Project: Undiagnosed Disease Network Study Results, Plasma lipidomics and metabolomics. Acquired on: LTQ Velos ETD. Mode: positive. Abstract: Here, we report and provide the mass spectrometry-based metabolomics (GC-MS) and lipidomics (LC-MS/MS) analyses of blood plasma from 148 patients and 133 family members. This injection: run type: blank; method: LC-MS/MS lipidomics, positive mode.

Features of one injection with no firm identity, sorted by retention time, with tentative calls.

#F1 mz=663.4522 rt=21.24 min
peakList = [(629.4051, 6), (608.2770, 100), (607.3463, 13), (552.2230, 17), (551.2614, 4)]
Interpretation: Composition C42H64O4P+; not identified further. This scan alone may not settle the call. Much of the strong signal is not assigned to this ion.

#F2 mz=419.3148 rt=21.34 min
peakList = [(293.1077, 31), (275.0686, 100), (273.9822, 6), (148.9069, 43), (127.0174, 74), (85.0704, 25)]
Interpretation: Best ion formula, uncertain: C26H43O4+. Much of the strong signal is not assigned to this ion.

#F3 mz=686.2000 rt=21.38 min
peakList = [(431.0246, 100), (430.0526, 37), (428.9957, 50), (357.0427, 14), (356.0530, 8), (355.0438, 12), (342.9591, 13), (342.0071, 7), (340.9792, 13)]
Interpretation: Likely siloxane background ion. This scan alone may not settle the call. Estimated probability 0.93.

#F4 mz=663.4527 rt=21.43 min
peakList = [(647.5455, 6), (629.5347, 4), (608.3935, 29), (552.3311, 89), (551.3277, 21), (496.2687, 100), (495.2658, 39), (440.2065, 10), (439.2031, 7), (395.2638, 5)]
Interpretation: Likely Tris(2,4-di-tert-butylphenyl)phosphate, CC(C)(C)c1ccc(OP(=O)(Oc2ccc(C(C)(C)C)cc2C(C)(C)C)Oc2ccc(C(C)(C)C)cc2C(C)(C)C)c(C(C)(C)C)c1 (C42H63O4P, [M+H]+).

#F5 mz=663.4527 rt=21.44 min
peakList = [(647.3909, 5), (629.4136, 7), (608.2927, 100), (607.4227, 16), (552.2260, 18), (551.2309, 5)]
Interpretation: Composition C42H64O4P+; not identified further. This scan alone may not settle the call. Much of the strong signal is not assigned to this ion.

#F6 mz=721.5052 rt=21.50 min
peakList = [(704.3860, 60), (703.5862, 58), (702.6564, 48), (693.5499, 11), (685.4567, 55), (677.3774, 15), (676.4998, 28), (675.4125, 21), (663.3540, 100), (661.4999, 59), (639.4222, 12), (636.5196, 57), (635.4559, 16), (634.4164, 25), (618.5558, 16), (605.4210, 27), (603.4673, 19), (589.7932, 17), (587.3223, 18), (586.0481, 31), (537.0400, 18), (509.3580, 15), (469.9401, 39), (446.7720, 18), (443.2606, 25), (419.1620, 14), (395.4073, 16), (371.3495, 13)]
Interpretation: Best ion formula, uncertain: C38H73O12+. This scan alone may not settle the call.

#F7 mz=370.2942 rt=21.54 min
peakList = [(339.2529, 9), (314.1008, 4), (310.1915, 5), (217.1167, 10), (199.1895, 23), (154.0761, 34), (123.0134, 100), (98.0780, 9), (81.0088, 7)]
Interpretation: Best ion formula, uncertain: C21H40NO4+. This scan alone may not settle the call. Much of the strong signal is not assigned to this ion.

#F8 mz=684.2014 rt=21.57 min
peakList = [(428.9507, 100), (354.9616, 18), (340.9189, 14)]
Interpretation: Likely siloxane background ion. This scan alone may not settle the call. Estimated probability 0.93.

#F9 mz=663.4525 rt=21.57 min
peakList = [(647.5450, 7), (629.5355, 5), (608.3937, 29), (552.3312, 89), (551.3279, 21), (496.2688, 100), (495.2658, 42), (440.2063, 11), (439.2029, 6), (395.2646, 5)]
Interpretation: Likely Tris(2,4-di-tert-butylphenyl)phosphate, CC(C)(C)c1ccc(OP(=O)(Oc2ccc(C(C)(C)C)cc2C(C)(C)C)Oc2ccc(C(C)(C)C)cc2C(C)(C)C)c(C(C)(C)C)c1 (C42H63O4P, [M+H]+).

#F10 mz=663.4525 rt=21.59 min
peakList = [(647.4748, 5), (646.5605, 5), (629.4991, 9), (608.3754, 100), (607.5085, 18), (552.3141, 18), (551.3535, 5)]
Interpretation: Composition C42H64O4P+; not identified further. This scan alone may not settle the call. Much of the strong signal is not assigned to this ion.

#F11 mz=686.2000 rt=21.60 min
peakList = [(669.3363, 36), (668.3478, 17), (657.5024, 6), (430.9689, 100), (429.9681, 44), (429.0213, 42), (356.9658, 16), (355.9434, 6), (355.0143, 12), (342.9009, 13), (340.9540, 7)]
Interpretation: Likely siloxane background ion. This scan alone may not settle the call. Estimated probability 0.93.

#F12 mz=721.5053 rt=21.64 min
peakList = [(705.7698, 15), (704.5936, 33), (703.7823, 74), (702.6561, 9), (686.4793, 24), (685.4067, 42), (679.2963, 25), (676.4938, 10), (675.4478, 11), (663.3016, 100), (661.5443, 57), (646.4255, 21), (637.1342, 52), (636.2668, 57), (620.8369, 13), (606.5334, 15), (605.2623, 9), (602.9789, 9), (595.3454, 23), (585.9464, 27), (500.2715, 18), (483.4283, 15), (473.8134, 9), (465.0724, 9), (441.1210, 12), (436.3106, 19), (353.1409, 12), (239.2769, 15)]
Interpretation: Best ion formula, uncertain: C38H73O12+. This scan alone may not settle the call.

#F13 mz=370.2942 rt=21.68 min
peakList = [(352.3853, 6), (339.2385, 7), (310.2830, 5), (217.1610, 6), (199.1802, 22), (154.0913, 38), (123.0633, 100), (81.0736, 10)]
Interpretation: Best ion formula, uncertain: C21H40NO4+. This scan alone may not settle the call. Much of the strong signal is not assigned to this ion.

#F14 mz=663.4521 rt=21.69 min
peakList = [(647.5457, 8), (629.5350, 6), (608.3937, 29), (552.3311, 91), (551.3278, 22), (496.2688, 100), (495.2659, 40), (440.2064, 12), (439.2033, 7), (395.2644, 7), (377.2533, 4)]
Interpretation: Likely Tris(2,4-di-tert-butylphenyl)phosphate, CC(C)(C)c1ccc(OP(=O)(Oc2ccc(C(C)(C)C)cc2C(C)(C)C)Oc2ccc(C(C)(C)C)cc2C(C)(C)C)c(C(C)(C)C)c1 (C42H63O4P, [M+H]+).

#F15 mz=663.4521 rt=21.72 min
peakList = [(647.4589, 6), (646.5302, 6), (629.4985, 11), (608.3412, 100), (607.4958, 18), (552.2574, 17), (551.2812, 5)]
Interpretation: Composition C42H64O4P+; not identified further. This scan alone may not settle the call. Much of the strong signal is not assigned to this ion.

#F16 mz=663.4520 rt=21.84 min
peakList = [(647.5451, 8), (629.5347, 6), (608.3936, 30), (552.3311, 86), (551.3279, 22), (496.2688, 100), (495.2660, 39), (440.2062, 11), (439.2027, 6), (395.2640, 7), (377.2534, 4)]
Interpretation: Likely Tris(2,4-di-tert-butylphenyl)phosphate, CC(C)(C)c1ccc(OP(=O)(Oc2ccc(C(C)(C)C)cc2C(C)(C)C)Oc2ccc(C(C)(C)C)cc2C(C)(C)C)c(C(C)(C)C)c1 (C42H63O4P, [M+H]+).

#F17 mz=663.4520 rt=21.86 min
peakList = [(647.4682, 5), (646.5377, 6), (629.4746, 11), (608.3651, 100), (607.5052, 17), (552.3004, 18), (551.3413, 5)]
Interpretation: Composition C42H64O4P+; not identified further. This scan alone may not settle the call. Much of the strong signal is not assigned to this ion.

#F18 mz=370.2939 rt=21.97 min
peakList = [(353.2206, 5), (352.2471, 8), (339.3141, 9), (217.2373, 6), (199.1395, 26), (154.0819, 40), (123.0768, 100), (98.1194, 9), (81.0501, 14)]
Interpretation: Best ion formula, uncertain: C21H40NO4+. This scan alone may not settle the call. Much of the strong signal is not assigned to this ion.

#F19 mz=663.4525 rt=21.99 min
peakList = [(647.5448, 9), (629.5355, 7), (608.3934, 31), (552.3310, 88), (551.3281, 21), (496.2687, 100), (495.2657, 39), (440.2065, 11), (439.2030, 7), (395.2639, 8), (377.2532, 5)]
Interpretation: Likely Tris(2,4-di-tert-butylphenyl)phosphate, CC(C)(C)c1ccc(OP(=O)(Oc2ccc(C(C)(C)C)cc2C(C)(C)C)Oc2ccc(C(C)(C)C)cc2C(C)(C)C)c(C(C)(C)C)c1 (C42H63O4P, [M+H]+).
